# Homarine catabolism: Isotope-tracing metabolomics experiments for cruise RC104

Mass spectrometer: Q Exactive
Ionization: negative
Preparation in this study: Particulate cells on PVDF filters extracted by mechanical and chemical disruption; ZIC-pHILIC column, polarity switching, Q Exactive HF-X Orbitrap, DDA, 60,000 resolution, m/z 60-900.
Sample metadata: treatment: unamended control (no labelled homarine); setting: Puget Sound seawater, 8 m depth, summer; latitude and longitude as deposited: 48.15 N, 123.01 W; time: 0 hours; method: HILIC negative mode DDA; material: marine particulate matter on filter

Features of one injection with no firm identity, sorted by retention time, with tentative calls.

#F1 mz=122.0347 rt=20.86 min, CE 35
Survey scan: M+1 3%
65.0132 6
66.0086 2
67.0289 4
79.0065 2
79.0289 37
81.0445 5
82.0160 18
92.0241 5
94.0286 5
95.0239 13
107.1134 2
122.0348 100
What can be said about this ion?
Precursor loses HCN to 95.0239, CH2O to 92.0241, HNCO to 79.0289.

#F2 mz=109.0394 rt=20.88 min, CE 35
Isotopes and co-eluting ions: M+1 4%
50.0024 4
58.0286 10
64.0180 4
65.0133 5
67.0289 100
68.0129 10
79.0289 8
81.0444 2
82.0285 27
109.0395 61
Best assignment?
Precursor loses HCN to 82.0285, C2H2O to 67.0289.

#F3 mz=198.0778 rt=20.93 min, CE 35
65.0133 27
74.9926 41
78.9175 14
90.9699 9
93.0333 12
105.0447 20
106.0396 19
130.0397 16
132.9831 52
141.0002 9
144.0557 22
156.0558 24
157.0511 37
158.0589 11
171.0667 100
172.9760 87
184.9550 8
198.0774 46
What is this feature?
Precursor loses HCN to 171.0667. Low-mass fragments fit 171.0667 C8H11O4-, 157.0511 C7H9O4-.

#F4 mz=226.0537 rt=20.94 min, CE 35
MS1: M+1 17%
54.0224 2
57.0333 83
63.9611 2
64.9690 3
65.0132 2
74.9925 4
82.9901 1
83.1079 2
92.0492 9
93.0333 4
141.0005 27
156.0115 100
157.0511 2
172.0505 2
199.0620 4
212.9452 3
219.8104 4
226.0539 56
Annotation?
Ion formula probably C10H12NO3S-. The call may need more than this one scan.

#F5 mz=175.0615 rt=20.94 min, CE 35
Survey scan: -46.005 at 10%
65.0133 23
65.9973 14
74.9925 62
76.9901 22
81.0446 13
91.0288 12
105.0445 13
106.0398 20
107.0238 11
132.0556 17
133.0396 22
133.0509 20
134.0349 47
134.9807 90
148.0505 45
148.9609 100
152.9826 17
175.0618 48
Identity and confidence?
Ion formula probably C7H11O5-. Some main peaks are unassigned, so the spectrum may be mixed.

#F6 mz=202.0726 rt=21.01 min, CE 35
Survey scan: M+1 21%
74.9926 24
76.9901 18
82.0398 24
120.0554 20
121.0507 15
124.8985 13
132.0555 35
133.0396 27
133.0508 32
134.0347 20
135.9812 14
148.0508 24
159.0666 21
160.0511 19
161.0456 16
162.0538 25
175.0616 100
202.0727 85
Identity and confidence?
The ion is C9H8N5O-. A better scan would help confirm this.

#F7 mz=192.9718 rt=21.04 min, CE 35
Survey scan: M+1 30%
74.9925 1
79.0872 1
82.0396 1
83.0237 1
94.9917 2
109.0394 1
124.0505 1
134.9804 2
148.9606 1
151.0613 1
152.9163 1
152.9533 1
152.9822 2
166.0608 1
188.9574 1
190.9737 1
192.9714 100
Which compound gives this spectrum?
Reads as inorganic or metal-containing ion. A better scan would help confirm this. (p = 0.78)

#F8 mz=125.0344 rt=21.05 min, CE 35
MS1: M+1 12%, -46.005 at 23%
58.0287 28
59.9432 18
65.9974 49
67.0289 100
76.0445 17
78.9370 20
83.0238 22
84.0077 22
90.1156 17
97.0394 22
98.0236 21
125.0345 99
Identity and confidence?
Precursor loses HCN to 98.0236, CO to 97.0394, C2H2O to 83.0238.
